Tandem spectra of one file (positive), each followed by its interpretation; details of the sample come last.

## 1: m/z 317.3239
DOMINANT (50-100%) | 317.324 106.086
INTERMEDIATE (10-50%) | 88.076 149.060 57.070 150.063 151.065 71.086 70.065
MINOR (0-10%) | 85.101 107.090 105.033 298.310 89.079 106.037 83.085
Best ion formula, uncertain: C19H42NO2+. What was isolated is the M+1 isotope of that ion. (p = 0.70). tR 366 s.

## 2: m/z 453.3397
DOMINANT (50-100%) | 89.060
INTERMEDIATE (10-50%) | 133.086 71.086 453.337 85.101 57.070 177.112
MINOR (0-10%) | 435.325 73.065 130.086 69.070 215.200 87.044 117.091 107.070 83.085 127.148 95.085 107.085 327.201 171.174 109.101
Assigned ions: 133.086 C6H13O3+, 89.060 C4H9O2+. [M+H]+ of C23H48O8; best candidate, uncertain: CCCCCCCCCOCCOCCOCCOCCOCCOCCOCCO. Class: Organooxygen compounds. (p = 0.54). tR 367 s.
Chance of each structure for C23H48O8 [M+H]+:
  CCCCCCCCCOCCOCCOCCOCCOCCOCCOCCO: 0.54
  CC(C)CCCCCCOCCOCCOCCOCCOCCOCCOCCO (in silico): 0.03
  not listed: 0.43

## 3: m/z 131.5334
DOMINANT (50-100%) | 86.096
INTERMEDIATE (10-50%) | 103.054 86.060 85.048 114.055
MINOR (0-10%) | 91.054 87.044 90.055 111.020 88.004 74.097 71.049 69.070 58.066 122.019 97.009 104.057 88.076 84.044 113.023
Unassigned. tR 367 s.

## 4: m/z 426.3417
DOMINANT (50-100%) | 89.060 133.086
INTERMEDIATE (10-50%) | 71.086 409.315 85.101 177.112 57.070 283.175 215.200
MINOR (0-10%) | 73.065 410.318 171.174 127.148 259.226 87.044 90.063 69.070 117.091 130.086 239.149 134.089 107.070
Neutral losses: NH3 to 409.315. Fragment formulas: 409.315 C21H45O7+, 133.086 C6H13O3+, 89.060 C4H9O2+, 71.086 C5H11+. [M+NH4]+ of C21H44O7; a weak lead is CCCCCCCCCOCCOCCOCCOCCOCCOCCO or something close to it. Class: Organooxygen compounds. (p = 0.51). tR 368 s.
Chance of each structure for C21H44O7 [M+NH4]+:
  CCCCCCCCCOCCOCCOCCOCCOCCOCCO: 0.37
  CC(C)CCCCCCOCCOCCOCCOCCOCCOCCO (in silico): 0.04
  not listed: 0.59

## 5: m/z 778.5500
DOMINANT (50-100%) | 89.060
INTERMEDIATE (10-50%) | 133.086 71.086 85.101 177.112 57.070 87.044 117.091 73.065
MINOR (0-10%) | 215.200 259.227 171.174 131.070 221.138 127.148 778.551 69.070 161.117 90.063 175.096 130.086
Main product ions: 133.086 C6H13O3+, 89.060 C4H9O2+. [M+NH4]+ of C37H76O15; a weak lead is CCCCCCCCCOCCOCCOCCOCCOCCOCCOCCOCCOCCOCCOCCOCCOCCOCCO or something close to it. (p = 0.51). tR 368 s.
Chance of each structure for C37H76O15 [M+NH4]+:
  CCCCCCCCCOCCOCCOCCOCCOCCOCCOCCOCCOCCOCCOCCOCCOCCOCCO: 0.38
  not listed: 0.62

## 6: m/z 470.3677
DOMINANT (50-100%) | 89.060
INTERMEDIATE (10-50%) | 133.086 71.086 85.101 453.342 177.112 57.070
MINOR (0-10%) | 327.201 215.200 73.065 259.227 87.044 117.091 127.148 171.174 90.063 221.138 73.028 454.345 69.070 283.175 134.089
Neutral losses: NH3 to 453.342. Fragments: 133.086 C6H13O3+, 89.060 C4H9O2+, 85.101 C6H13+, 71.086 C5H11+. [M+NH4]+ of C23H48O8; a weak lead is CCCCCCCCCOCCOCCOCCOCCOCCOCCOCCO or something close to it. Class: Organooxygen compounds. (p = 0.52). tR 368 s.
Chance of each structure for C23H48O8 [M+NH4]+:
  CCCCCCCCCOCCOCCOCCOCCOCCOCCOCCO: 0.41
  CCC(C)CCCCCOCCOCCOCCOCCOCCOCCOCCO (in silico): 0.03
  CC(C)CCCCCCOCCOCCOCCOCCOCCOCCOCCO (in silico): 0.03
  not listed: 0.53

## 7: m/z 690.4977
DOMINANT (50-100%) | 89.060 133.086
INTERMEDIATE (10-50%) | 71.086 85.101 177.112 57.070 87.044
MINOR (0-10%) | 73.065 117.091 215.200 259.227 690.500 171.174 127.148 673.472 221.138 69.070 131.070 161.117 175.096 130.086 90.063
Assigned ions: 133.086 C6H13O3+, 89.060 C4H9O2+. [M+NH4]+ of C33H68O13; best candidate, uncertain: CCCCCCCCCOCCOCCOCCOCCOCCOCCOCCOCCOCCOCCOCCOCCO. Class: Organooxygen compounds. (p = 0.53). tR 369 s.
Chance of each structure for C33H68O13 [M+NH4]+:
  CCCCCCCCCOCCOCCOCCOCCOCCOCCOCCOCCOCCOCCOCCOCCO: 0.53
  not listed: 0.47

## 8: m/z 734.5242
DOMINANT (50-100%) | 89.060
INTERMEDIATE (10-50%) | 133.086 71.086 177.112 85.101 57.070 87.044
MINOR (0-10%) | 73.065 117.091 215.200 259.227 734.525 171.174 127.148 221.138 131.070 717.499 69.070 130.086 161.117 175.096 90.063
Fragment formulas: 133.086 C6H13O3+, 89.060 C4H9O2+, 71.086 C5H11+. [M+NH4]+ of C35H72O14; a weak lead is CCCCCCCCCOCCOCCOCCOCCOCCOCCOCCOCCOCCOCCOCCOCCOCCO or something close to it. Class: Organooxygen compounds. (p = 0.52). tR 369 s.
Chance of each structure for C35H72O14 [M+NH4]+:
  CCCCCCCCCOCCOCCOCCOCCOCCOCCOCCOCCOCCOCCOCCOCCOCCO: 0.40
  not listed: 0.60

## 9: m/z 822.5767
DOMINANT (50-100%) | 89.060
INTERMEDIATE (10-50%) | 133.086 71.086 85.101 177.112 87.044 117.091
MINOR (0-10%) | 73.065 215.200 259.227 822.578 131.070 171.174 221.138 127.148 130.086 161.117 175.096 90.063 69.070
Main product ions: 177.112 C8H17O4+, 133.086 C6H13O3+, 89.060 C4H9O2+, 87.044 C4H7O2+, 85.101 C6H13+, 71.086 C5H11+. Likely formula C39H80O16 ([M+NH4]+, ion C39H84NO16+). (p = 0.76). tR 370 s.
Chance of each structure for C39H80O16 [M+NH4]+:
  CCCCCCCCCOCCOCCOCCOCCOCCOCCOCCOCCOCCOCCOCCOCCOCCOCCOCCO: 0.34
  CCCCCCC(C)COCCOCCOCCOCCOCCOCCOCCOCCOCCOCCOCCOCCOCCOCCOCCO (in silico): 0.03
  not listed: 0.63

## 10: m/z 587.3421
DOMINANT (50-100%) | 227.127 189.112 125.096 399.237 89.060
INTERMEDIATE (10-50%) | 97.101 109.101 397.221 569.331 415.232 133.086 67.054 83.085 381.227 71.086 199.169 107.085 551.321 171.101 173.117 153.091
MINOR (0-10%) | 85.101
Neutral losses: H2O to 569.331, 2 H2O to 551.321. Peaks explained: 399.237 C21H35O7+, 227.127 C12H19O4+, 189.112 C9H17O4+, 125.096 C8H13O+. Best ion formula, uncertain: C30H51O11+. tR 371 s.

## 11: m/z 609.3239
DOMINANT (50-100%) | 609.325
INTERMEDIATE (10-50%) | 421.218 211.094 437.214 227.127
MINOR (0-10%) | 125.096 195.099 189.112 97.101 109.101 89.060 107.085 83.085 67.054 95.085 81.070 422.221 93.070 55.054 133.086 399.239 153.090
Best ion formula, uncertain: C30H50NaO11+. tR 372 s.

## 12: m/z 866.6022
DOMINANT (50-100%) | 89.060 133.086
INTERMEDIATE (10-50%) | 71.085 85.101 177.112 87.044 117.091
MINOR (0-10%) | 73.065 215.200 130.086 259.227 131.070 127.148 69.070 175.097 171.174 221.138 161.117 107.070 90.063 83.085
Fragment formulas: 133.086 C6H13O3+, 89.060 C4H9O2+, 71.085 C5H11+. [M+NH4]+ of C41H84O17; a weak lead is CCCCCCCCCOCCOCCOCCOCCOCCOCCOCCOCCOCCOCCOCCOCCOCCOCCOCCOCCO or something close to it. (p = 0.51). tR 372 s.
Chance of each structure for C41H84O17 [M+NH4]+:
  CCCCCCCCCOCCOCCOCCOCCOCCOCCOCCOCCOCCOCCOCCOCCOCCOCCOCCOCCO: 0.41
  not listed: 0.59

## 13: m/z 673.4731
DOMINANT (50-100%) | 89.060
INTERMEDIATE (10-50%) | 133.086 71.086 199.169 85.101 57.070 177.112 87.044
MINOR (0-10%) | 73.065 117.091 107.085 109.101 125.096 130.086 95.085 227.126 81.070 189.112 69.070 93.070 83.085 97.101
Assigned ions: 199.169 C12H23O2+, 133.086 C6H13O3+, 89.060 C4H9O2+, 71.086 C5H11+. Best ion formula, uncertain: C33H69O13+. (p = 0.77). tR 373 s.

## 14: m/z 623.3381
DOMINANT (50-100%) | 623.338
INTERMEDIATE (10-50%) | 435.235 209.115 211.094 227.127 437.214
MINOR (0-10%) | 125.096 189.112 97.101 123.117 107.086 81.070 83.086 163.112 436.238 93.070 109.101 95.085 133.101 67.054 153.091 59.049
Main product ions: 435.235 C22H36NaO7+, 211.094 C9H16NaO4+, 209.115 C10H18NaO3+. Likely formula C31H52O11 ([M+Na]+, ion C31H52NaO11+). (p = 0.81). tR 373 s.

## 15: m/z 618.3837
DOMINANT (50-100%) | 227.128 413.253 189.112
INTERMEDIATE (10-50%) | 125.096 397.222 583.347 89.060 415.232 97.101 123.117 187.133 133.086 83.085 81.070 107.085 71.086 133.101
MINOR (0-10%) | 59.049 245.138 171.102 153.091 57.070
Neutral losses: H2O + NH3 to 583.347. Assigned ions: 413.253 C22H37O7+, 227.128 C12H19O4+, 189.112 C9H17O4+. Best ion formula, uncertain: C31H56NO11+. tR 374 s.

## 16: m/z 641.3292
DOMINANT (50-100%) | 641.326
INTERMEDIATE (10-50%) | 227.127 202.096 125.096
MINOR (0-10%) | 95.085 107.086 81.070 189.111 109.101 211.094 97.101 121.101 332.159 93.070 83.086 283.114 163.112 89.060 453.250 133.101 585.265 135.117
Best ion formula, uncertain: C31H54KO11+. This ion alone may not settle the call. (p = 0.53). tR 375 s.

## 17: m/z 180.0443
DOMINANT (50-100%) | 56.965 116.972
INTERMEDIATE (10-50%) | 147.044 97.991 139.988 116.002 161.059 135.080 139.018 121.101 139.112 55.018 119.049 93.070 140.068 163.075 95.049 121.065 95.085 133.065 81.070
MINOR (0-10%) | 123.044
Low-mass fragments fit 55.018 C3H3O+. tR 375 s.

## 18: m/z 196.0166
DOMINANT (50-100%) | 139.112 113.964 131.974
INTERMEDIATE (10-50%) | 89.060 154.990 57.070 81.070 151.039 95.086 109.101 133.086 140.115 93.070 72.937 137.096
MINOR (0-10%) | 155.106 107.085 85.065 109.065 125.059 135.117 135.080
Probably not a sample metabolite as such: iron adduct ion, FeC6H10N3O+. A better scan would help confirm this. (p = 0.72). tR 377 s.

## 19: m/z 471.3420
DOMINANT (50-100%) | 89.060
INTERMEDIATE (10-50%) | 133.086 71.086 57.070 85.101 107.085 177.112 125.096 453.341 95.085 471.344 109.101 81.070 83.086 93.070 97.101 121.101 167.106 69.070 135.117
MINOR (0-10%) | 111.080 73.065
Low-mass fragments fit 133.086 C6H13O3+, 89.060 C4H9O2+, 71.086 C5H11+. Possible markers: 133.086 (polyethylene glycol unit), 89.060 (polyethylene glycol unit). tR 377 s.

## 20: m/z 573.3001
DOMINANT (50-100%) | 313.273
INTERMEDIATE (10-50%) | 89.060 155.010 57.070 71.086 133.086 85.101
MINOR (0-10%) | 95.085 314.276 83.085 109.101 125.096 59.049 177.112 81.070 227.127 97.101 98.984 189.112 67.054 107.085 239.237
Low-mass fragments fit 89.060 C4H9O2+, 71.086 C5H11+, 57.070 C4H9+. Possible markers: 89.060 (polyethylene glycol unit). tR 378 s.

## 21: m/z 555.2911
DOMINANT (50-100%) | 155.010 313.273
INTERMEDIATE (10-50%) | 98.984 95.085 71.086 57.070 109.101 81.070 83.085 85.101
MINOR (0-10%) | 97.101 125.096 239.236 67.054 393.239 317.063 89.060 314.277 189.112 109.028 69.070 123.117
Fragments: 313.273 C19H37O3+, 155.010 C3H8O5P+, 98.984 H4O4P+. Probably LPI 16:0, C25H49O12P, as [M+H-H2O]+. (p = 0.82). tR 379 s.

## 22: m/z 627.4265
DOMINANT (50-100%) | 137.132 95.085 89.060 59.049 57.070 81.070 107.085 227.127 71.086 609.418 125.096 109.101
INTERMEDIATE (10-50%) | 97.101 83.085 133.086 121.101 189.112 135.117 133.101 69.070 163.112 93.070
Best ion formula, uncertain: C38H59O7+. A better scan would help confirm this. (p = 0.68). tR 381 s.

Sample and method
Source given for the study: built environment
Mass spectrometer: Q Exactive
Extract: 50% ethanol
Setting: office building
Method: C18 positive ESI Q Exactive Plus
Surface location: elevatorFloor
Material: vinyl surface swab
Data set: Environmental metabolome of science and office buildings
Tags: built environment
